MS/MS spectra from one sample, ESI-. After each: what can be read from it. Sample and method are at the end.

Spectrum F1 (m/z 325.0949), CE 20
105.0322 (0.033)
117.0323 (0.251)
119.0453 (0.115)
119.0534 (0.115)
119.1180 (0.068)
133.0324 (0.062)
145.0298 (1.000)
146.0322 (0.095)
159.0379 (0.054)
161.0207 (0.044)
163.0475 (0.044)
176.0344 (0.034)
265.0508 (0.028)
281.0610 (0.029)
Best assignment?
Best ion formula, uncertain: C15H17O8-. A better scan would help confirm this. (p = 0.70). Eluted at 0.2 min.
Annotated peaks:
- 145.0298 = C9H5O2-

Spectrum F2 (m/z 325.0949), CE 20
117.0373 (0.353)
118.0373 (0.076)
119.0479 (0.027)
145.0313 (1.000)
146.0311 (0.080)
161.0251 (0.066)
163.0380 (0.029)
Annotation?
Best ion formula, uncertain: C15H17O8-. A better scan would help confirm this. (p = 0.70). Eluted at 0.2 min.
Annotated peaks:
- 161.0251 = C9H5O3-
- 145.0313 = C9H5O2-

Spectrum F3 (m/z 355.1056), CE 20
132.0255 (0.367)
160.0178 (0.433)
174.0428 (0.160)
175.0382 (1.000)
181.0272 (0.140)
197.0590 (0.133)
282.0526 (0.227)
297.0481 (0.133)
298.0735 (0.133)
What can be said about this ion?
Composition C16H19O9-; not identified further. A better scan would help confirm this. Some main peaks are unassigned, so the spectrum may be mixed. Eluted at 0.3 min.

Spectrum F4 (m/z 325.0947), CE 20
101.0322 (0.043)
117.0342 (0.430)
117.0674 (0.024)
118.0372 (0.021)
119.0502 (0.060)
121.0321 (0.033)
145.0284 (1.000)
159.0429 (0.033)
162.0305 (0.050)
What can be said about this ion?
Tentatively O=C(C=Cc1ccc(O)cc1)OC1C(O)OC(CO)C(O)C1O or a related isomer (C15H18O8, [M-H]-). Likely class: Cinnamic acids and derivatives. (p = 0.52). Eluted at 0.3 min.
Annotated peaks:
- 145.0284 = C9H5O2-
- 119.0502 = C8H7O-
- 117.0342 = C8H5O-
Structure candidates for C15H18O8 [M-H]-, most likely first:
- O=C(C=Cc1ccc(O)cc1)OC1C(O)OC(CO)C(O)C1O: 0.21
- O=C(C=Cc1ccc(O)cc1)OC1C(CO)OC(O)C(O)C1O: 0.03
- other: 0.76

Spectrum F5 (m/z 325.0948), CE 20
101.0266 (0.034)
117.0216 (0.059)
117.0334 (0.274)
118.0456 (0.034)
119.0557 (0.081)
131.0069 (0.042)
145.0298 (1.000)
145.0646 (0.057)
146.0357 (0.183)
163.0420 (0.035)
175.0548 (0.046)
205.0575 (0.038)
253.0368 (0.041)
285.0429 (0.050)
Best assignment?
Best ion formula, uncertain: C15H17O8-. A better scan would help confirm this. (p = 0.70). Eluted at 0.3 min.
Annotated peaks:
- 253.0368 = C11H9O7- (C4H8O lost)
- 145.0646 = C10H9O-
- 145.0298 = C9H5O2-
- 117.0334 = C8H5O-

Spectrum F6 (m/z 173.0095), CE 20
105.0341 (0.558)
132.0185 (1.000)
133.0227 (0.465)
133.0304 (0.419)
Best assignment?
Best ion formula, uncertain: C6H5O6-. Some main peaks are unassigned, so the spectrum may be mixed. Eluted at 0.3 min.

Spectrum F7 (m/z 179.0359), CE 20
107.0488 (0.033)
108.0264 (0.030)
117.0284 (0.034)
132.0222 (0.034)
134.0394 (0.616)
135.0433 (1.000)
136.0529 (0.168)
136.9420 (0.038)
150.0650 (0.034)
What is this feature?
Composition C9H7O4-; not identified further. A better scan would help confirm this. Eluted at 0.3 min.

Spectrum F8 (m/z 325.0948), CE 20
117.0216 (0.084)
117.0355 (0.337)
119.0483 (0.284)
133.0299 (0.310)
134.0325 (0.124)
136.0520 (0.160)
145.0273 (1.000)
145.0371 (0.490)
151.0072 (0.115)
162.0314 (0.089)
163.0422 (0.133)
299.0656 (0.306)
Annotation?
Composition C15H17O8-; not identified further. A better scan would help confirm this. Some main peaks are unassigned, so the spectrum may be mixed. Eluted at 0.3 min.

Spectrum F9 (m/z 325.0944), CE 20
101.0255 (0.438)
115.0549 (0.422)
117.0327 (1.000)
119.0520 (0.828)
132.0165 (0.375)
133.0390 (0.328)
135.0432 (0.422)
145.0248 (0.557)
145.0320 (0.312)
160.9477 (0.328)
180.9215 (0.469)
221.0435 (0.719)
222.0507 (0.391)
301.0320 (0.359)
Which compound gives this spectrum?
Composition C15H17O8-; not identified further. A better scan would help confirm this. Some main peaks are unassigned, so the spectrum may be mixed. Eluted at 0.3 min.

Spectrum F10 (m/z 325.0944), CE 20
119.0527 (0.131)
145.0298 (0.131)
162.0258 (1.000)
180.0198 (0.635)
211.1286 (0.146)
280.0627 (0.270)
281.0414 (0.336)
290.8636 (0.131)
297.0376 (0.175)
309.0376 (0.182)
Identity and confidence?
Composition C15H17O8-; not identified further. A better scan would help confirm this. Some main peaks are unassigned, so the spectrum may be mixed. Eluted at 0.3 min.

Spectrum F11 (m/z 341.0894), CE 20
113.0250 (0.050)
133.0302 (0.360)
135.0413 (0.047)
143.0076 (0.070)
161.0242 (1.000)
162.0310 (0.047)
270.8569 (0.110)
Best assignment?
Tentatively O=C(C=Cc1ccc(O)c(O)c1)OC1C(O)C(O)OC(CO)C1O or a related isomer (C15H18O9, [M-H]-). Likely class: Cinnamic acids and derivatives. (p = 0.52). Eluted at 0.4 min.
Annotated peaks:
- 161.0242 = C9H5O3-
- 133.0302 = C8H5O2-
- 113.0250 = C5H5O3-
Structure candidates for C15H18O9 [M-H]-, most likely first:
- O=C(C=Cc1ccc(O)c(O)c1)OC1C(O)OC(CO)C(O)C1O: 0.08
- O=C(C=Cc1ccc(O)c(O)c1)OC1C(O)C(O)OC(CO)C1O: 0.05
- Caffeic acid hexoside, O=C(C=Cc1ccc(O)c(O)c1)OC1OC(CO)C(O)C(O)C1O: 0.03
- other: 0.84

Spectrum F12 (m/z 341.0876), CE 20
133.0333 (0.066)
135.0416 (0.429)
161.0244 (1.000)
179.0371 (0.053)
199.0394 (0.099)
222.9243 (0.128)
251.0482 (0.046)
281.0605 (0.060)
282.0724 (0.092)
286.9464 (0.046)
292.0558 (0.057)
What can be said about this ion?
Likely formula C15H18O9 ([M-H]-, ion C15H17O9-). Likely class: Cinnamic acids and derivatives. (p = 0.77). Eluted at 0.4 min.
Annotated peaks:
- 199.0394 = C12H7O3-
- 179.0371 = C9H7O4-
- 161.0244 = C9H5O3-
Structure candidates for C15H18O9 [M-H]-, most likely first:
- O=C(C=Cc1ccc(O)c(O)c1)OC1C(O)OC(CO)C(O)C1O: 0.17
- other: 0.83

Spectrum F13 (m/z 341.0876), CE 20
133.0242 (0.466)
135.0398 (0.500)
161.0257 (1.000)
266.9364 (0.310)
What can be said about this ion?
Best ion formula, uncertain: C15H17O9-. A better scan would help confirm this. Some main peaks are unassigned, so the spectrum may be mixed. Eluted at 0.4 min.

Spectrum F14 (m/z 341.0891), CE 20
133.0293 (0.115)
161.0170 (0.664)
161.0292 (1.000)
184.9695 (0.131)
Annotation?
Best ion formula, uncertain: C15H17O9-. A better scan would help confirm this. Eluted at 0.4 min.

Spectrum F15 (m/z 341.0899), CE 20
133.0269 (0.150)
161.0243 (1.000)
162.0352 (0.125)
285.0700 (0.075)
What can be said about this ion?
Best ion formula, uncertain: C15H17O9-. A better scan would help confirm this. (p = 0.74). Eluted at 0.4 min.
Annotated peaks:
- 161.0243 = C9H5O3-

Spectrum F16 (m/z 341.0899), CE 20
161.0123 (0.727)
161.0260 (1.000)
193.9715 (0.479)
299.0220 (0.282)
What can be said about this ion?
Best ion formula, uncertain: C15H17O9-. A better scan would help confirm this. (p = 0.74). Eluted at 0.4 min.
Annotated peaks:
- 161.0260 = C9H5O3-

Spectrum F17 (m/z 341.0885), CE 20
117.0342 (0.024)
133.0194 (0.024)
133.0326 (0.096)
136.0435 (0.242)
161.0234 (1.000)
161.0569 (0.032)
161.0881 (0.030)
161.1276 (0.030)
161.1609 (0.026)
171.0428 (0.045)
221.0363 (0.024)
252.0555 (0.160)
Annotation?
Best ion formula, uncertain: C15H17O9-. A better scan would help confirm this. (p = 0.74). Eluted at 0.4 min.
Annotated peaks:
- 161.0234 = C9H5O3-

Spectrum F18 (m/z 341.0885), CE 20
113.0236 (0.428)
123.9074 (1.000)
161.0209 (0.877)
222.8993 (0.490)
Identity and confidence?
Best ion formula, uncertain: C15H17O9-. A better scan would help confirm this. Some main peaks are unassigned, so the spectrum may be mixed. Eluted at 0.4 min.

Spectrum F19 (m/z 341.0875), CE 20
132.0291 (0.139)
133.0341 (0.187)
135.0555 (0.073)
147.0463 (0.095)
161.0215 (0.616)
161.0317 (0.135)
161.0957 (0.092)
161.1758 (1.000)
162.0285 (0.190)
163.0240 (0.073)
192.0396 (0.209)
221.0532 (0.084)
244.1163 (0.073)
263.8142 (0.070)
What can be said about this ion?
Best ion formula, uncertain: C15H17O9-. A better scan would help confirm this. Some main peaks are unassigned, so the spectrum may be mixed. Eluted at 0.4 min.

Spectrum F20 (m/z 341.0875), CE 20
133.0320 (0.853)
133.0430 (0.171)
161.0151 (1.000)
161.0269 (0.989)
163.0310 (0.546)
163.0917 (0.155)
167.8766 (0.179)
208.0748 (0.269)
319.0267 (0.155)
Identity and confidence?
Best ion formula, uncertain: C15H17O9-. A better scan would help confirm this. Some main peaks are unassigned, so the spectrum may be mixed. Eluted at 0.4 min.

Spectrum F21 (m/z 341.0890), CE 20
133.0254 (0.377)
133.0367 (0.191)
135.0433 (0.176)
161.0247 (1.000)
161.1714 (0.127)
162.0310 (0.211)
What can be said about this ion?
Best ion formula, uncertain: C15H17O9-. A better scan would help confirm this. Eluted at 0.4 min.

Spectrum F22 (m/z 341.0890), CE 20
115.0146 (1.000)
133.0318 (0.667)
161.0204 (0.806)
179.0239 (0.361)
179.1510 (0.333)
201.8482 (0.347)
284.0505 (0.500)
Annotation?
Best ion formula, uncertain: C15H17O9-. A better scan would help confirm this. Some main peaks are unassigned, so the spectrum may be mixed. Eluted at 0.4 min.

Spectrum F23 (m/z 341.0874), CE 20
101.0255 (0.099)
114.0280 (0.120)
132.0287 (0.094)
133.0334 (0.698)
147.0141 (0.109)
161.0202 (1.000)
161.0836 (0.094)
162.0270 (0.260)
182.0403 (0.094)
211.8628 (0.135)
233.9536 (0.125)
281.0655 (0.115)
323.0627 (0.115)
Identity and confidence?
Best ion formula, uncertain: C15H17O9-. A better scan would help confirm this. Some main peaks are unassigned, so the spectrum may be mixed. Eluted at 0.5 min.

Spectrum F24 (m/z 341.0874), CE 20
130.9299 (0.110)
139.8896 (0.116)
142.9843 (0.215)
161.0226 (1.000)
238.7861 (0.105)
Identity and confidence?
Best ion formula, uncertain: C15H17O9-. A better scan would help confirm this. Some main peaks are unassigned, so the spectrum may be mixed. Eluted at 0.5 min.

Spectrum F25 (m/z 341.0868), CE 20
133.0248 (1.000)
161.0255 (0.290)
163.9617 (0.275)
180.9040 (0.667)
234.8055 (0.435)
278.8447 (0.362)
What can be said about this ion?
Best ion formula, uncertain: C15H17O9-. A better scan would help confirm this. Some main peaks are unassigned, so the spectrum may be mixed. Eluted at 0.5 min.

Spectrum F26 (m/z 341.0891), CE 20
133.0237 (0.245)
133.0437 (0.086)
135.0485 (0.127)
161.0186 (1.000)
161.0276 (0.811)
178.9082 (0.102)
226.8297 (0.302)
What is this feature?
Best ion formula, uncertain: C15H17O9-. A better scan would help confirm this. Some main peaks are unassigned, so the spectrum may be mixed. Eluted at 0.5 min.

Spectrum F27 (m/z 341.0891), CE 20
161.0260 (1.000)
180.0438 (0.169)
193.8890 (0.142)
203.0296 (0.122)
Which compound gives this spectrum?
Best ion formula, uncertain: C15H17O9-. (p = 0.75). Eluted at 0.5 min.
Annotated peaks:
- 161.0260 = C9H5O3-

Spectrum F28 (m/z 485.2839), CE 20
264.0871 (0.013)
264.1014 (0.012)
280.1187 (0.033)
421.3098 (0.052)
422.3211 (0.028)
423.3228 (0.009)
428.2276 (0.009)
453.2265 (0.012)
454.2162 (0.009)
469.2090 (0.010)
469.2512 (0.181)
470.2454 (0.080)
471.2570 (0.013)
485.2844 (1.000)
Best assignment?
Best ion formula, uncertain: C29H42O4P-. A better scan would help confirm this. Eluted at 1.8 min.

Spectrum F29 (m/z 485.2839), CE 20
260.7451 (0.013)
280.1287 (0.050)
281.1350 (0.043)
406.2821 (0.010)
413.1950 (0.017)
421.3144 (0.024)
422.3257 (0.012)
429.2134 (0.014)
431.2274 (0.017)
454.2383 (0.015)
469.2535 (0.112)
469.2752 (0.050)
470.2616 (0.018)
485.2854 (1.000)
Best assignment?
Best ion formula, uncertain: C29H42O4P-. A better scan would help confirm this. Eluted at 1.8 min.

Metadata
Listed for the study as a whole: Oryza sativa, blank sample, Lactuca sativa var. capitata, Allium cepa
Instrument: Waters Xevo G2 Q-Tof
Run details: growth med: soil (promix and vermiculite); organism: Lagenaria siceraria; tissue: leaf, stem
Project: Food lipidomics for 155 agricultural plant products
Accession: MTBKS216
